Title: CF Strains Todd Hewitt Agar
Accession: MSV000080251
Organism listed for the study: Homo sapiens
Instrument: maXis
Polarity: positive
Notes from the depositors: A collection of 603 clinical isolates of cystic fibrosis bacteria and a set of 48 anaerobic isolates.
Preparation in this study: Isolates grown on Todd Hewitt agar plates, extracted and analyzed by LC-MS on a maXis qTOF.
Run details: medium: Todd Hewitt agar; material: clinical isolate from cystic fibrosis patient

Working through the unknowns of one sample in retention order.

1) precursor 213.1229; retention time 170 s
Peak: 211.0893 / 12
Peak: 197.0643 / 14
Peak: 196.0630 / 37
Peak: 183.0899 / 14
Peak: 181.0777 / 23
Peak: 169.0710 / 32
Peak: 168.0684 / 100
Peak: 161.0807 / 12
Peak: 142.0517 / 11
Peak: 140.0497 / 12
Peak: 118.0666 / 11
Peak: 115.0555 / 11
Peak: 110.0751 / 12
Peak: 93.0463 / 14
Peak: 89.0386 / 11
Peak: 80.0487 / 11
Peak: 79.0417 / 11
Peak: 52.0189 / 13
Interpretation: Fragments with one fitting formula: 52.0189 C3H2N+.

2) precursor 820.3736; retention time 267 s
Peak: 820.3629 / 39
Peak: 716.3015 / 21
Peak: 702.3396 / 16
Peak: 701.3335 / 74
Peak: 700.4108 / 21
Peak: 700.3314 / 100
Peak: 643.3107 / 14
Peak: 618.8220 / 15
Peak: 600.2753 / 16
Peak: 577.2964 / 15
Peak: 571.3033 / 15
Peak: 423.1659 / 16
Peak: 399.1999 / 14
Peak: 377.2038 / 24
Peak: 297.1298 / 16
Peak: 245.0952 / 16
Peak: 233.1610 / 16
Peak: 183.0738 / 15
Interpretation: Likely formula C40H55N5O12 ([M+Na]+, ion C40H55N5NaO12+). This ion alone may not settle the call.
Assigned peaks: 183.0738 = C6H12N2NaO3+; 820.3629 = C40H55N5NaO12+ (precursor)

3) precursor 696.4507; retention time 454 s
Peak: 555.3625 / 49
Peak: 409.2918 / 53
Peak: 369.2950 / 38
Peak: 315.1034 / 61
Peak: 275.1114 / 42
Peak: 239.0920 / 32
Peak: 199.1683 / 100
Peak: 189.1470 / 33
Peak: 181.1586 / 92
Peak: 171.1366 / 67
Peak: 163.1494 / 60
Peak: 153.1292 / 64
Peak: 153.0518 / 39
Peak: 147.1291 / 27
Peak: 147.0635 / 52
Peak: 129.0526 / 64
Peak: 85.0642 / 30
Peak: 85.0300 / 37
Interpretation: Tentative composition C34H66NO13+.

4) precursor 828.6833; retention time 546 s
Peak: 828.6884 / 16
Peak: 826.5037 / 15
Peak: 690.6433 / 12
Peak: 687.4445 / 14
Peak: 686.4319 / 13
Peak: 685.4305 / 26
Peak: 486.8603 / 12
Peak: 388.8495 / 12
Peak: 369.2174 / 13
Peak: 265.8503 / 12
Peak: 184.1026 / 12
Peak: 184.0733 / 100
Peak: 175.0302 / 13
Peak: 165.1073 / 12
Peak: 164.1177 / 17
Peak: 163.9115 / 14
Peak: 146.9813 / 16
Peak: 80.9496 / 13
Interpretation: Tentatively the lipid PC O-40:2 (C48H94NO7P, [M+H]+). Some main peaks are unassigned, so the spectrum may be mixed.
